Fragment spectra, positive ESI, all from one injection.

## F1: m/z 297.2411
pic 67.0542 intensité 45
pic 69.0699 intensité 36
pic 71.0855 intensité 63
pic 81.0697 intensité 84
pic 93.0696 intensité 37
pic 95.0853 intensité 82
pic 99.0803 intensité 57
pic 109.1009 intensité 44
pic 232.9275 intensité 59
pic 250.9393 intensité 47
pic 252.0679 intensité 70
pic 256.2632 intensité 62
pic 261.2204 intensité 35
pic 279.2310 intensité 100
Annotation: Mass differences fit H2O to 279.2310, 2 H2O to 261.2204. Fragments with one fitting formula: 109.1009 C8H13+, 99.0803 C6H11O+, 95.0853 C7H11+, 93.0696 C7H9+, 81.0697 C6H9+, 71.0855 C5H11+, 69.0699 C5H9+, 67.0542 C5H7+. No formula scored well. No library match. Retention time: 1.1 min.

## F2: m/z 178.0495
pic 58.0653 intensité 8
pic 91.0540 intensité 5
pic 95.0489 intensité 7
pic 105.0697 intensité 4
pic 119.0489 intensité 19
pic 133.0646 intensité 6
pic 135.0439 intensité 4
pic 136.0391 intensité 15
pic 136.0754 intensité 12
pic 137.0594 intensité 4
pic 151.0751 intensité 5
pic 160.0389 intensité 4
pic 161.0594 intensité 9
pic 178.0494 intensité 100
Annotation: Composition C9H8NO3+; not identified further. This scan alone may not settle the call. Retention time: 1.1 min.

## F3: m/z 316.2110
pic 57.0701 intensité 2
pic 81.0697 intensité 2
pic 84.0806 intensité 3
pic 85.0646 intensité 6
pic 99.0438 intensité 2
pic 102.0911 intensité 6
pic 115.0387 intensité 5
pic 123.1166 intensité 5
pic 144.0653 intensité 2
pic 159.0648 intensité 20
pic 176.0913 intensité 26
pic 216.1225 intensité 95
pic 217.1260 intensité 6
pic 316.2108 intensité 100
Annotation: [M+H]+ of C16H29NO5; best candidate, uncertain: COC(=O)CCC(=O)OCCN1C(C)(C)CC(O)CC1(C)C. Retention time: 1.1 min.
Annotated peaks: m/z 316.2108 precursor; m/z 216.1225 C10H18NO4+; m/z 176.0913 C7H14NO4+; m/z 159.0648 C7H11O4+; m/z 123.1166 C9H15+; m/z 115.0387 C5H7O3+; m/z 102.0911 C5H12NO+; m/z 85.0646 C5H9O+
Chance of each structure for C16H29NO5 [M+H]+: COC(=O)CCC(=O)OCCN1C(C)(C)CC(O)CC1(C)C, p=0.66; C=C(CC(=O)OC)OOCCN1C(C)(C)CC(O)CC1(C)C, p=0.06; COC(=O)CCC(=O)OCCN1C(C)(C)CCC(O)C1(C)C, p=0.03; other, p=0.25

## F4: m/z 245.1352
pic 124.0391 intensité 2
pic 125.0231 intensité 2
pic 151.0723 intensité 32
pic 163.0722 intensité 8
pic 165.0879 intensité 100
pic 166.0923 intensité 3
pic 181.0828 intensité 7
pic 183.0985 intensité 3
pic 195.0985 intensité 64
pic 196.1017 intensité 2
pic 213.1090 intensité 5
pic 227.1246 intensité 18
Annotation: Ion C8H17N6O3+, likely [M+H]+ of C8H16N6O3; structure open. Retention time: 1.1 min.
Annotated peaks: m/z 227.1246 C8H15N6O2+ (loss of H2O); m/z 213.1090 C7H13N6O2+ (loss of CH4O); m/z 195.0985 C7H11N6O+ (loss of CH6O2); m/z 181.0828 C6H9N6O+ (loss of C2H8O2); m/z 165.0879 C6H9N6+ (loss of C2H8O3); m/z 163.0722 C6H7N6+ (loss of C2H10O3)
Chance of each structure for C8H16N6O3 [M+H]+: COCNc1nc(NCO)nc(NCOC)n1, p=0.30; COCN(COC)c1nc(N)nc(NCO)n1, p=0.18; other, p=0.52

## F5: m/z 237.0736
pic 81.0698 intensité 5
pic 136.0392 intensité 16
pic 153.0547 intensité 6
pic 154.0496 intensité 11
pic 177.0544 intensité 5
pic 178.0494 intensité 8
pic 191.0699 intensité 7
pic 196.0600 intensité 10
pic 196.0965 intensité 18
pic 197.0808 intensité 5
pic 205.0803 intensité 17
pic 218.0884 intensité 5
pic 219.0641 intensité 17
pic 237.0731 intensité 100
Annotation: Best ion formula, uncertain: C10H14NaO5+. This scan alone may not settle the call. Retention time: 1.1 min.

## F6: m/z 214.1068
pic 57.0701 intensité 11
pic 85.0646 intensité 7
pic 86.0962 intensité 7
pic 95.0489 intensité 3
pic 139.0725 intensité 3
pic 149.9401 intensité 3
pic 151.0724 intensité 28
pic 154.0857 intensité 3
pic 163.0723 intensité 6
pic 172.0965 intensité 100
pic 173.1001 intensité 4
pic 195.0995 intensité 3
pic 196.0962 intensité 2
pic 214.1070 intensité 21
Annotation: Ion C10H16NO4+, likely [M+H]+ of C10H15NO4; structure open. Retention time: 1.1 min.
Annotated peaks: m/z 214.1070 precursor; m/z 172.0965 C8H14NO3+ (loss of C2H2O); m/z 86.0962 C5H12N+; m/z 85.0646 C5H9O+; m/z 57.0701 C4H9+

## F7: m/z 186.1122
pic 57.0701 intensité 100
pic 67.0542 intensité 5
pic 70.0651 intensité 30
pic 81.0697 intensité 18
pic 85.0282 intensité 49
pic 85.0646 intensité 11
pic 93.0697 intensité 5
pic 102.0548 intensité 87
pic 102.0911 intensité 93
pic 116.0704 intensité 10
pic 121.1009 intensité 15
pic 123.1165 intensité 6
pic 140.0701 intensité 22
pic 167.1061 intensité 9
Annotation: Ion C9H16NO3+, likely [M+H]+ of C9H15NO3; structure open. Retention time: 1.1 min.
Annotated peaks: m/z 140.0701 C7H10NO2+ (loss of C2H6O); m/z 116.0704 C5H10NO2+ (loss of C4H6O); m/z 102.0911 C5H12NO+ (loss of C4H4O2); m/z 102.0548 C4H8NO2+ (loss of C5H8O); m/z 93.0697 C7H9+ (loss of C2H7NO3); m/z 85.0646 C5H9O+; m/z 85.0282 C4H5O2+; m/z 81.0697 C6H9+; m/z 70.0651 C4H8N+; m/z 67.0542 C5H7+; m/z 57.0701 C4H9+
Chance of each structure for C9H15NO3 [M+H]+: CC(=O)CC(=O)NC(=O)CC(C)C (in silico), p=0.07; 2-methyl-N-(3-oxobutanoyl)butanamide, CCC(C)C(=O)NC(=O)CC(C)=O, p=0.06; N-(3-oxobutanoyl)pentanamide, CCCCC(=O)NC(=O)CC(C)=O, p=0.04; other, p=0.83

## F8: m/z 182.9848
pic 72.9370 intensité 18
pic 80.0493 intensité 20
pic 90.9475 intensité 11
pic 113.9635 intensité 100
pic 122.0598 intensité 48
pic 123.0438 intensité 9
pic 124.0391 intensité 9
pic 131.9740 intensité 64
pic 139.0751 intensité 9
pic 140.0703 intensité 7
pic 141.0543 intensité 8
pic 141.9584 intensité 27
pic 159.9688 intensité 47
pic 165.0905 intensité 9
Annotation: Probably not a sample metabolite as such: iron adduct ion, FeC5H7N2O2+. This scan alone may not settle the call. Retention time: 1.1 min.

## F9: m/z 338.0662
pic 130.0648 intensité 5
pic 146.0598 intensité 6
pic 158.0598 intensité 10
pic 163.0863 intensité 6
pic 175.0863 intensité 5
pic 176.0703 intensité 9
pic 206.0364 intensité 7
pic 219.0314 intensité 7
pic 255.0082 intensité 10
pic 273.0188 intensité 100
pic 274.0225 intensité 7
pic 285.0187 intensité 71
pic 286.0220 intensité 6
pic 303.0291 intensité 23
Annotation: Ion C12H18Cl2N3O4+, likely [M+NH4]+ of C12H14Cl2N2O4; structure open. Retention time: 1.1 min.
Annotated peaks: m/z 303.0291 C12H13Cl2N2O3+ (loss of H2O + NH3); m/z 285.0187 C12H11Cl2N2O2+ (loss of 2 H2O + NH3); m/z 273.0188 C11H11Cl2N2O2+ (loss of CH7NO2); m/z 255.0082 C11H9Cl2N2O+ (loss of CH9NO3); m/z 219.0314 C11H8ClN2O+; m/z 206.0364 C11H9ClNO+; m/z 176.0703 C10H10NO2+; m/z 175.0863 C10H11N2O+; m/z 163.0863 C9H11N2O+; m/z 158.0598 C10H8NO+; m/z 146.0598 C9H8NO+; m/z 130.0648 C9H8N+
Chance of each structure for C12H14Cl2N2O4 [M+NH4]+: NC(=O)c1ccc(C(O)C(CO)NC(=O)C(Cl)Cl)cc1, p=0.18; O=CNc1ccc(C(O)C(CO)NC(=O)C(Cl)Cl)cc1 (in silico), p=0.12; other, p=0.70

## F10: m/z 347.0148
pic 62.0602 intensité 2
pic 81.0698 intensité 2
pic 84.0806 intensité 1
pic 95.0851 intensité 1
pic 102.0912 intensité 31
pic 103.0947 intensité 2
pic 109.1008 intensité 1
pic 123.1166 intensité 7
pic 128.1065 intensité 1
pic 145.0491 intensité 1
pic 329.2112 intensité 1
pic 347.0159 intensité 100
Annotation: Fragments with one fitting formula: 123.1166 C9H15+, 102.0912 C5H12NO+, 81.0698 C6H9+, 62.0602 C2H8NO+. Formula candidates: C13H17BrClN2O2+ 0.22. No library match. Retention time: 1.2 min.

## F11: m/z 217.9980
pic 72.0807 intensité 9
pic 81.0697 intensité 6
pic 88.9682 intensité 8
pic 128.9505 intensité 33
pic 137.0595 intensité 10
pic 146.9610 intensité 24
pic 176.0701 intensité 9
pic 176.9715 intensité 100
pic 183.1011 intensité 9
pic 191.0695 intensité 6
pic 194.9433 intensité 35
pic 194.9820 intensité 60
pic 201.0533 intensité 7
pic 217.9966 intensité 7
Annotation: Probably not a sample metabolite as such: iron adduct ion, FeC5H10N2O4+. Retention time: 1.2 min.

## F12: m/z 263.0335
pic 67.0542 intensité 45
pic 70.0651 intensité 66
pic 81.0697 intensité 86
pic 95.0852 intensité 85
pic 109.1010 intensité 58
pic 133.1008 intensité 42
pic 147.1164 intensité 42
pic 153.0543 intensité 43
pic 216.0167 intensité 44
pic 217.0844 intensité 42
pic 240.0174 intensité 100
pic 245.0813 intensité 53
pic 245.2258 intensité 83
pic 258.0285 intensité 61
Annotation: Fragments with one fitting formula: 81.0697 C6H9+, 70.0651 C4H8N+, 67.0542 C5H7+. Commonly read as 70.0651 (proline immonium), though other structures fit. No formula scored well. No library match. Retention time: 1.2 min.

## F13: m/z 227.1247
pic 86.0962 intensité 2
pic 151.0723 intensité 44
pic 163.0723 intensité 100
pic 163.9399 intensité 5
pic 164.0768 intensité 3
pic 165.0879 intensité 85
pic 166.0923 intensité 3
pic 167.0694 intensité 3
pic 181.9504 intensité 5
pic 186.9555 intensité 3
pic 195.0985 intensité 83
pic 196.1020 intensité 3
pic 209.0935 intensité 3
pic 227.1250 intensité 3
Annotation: Best ion formula, uncertain: C10H20NaO4+. The call may need more than this one scan. Retention time: 1.2 min.
Annotated peaks: m/z 227.1250 precursor; m/z 195.0985 C9H16NaO3+ (loss of CH4O); m/z 165.0879 C8H14NaO2+ (loss of C2H6O2); m/z 151.0723 C7H12NaO2+ (loss of C3H8O2)

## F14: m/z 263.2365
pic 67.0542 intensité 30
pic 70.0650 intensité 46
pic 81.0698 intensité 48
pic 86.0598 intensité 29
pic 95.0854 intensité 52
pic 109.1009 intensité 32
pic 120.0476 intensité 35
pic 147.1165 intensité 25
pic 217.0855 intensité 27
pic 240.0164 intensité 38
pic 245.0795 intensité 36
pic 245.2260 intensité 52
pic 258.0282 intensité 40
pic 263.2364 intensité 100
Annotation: Mass differences fit H2O to 245.2260. Fragments with one fitting formula: 147.1165 C11H15+, 109.1009 C8H13+, 95.0854 C7H11+, 81.0698 C6H9+, 67.0542 C5H7+. No formula scored well. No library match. Retention time: 1.2 min.

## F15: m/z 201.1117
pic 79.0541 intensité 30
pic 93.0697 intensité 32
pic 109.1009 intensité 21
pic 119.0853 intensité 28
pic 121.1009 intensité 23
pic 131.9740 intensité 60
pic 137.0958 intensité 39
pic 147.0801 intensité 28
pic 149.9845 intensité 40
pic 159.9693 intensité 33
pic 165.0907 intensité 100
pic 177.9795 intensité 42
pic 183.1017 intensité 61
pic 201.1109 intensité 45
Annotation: Ion C10H17O4+, likely [M+H]+ of C10H16O4; structure open. Retention time: 1.2 min.
Annotated peaks: m/z 201.1109 precursor; m/z 183.1017 C10H15O3+ (loss of H2O); m/z 165.0907 C10H13O2+ (loss of 2 H2O); m/z 147.0801 C10H11O+ (loss of 3 H2O); m/z 137.0958 C9H13O+ (loss of CH2O2 + H2O); m/z 119.0853 C9H11+ (loss of CH6O4); m/z 109.1009 C8H13+ (loss of C2H4O4); m/z 93.0697 C7H9+; m/z 79.0541 C6H7+

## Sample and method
Organism: Alternaria
MS platform: Q Exactive
Material: fungal culture extract
Time: 3 weeks
Extract: ethyl acetate
Method: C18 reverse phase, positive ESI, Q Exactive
Study: Chemical and Genetic Fungal Diversity
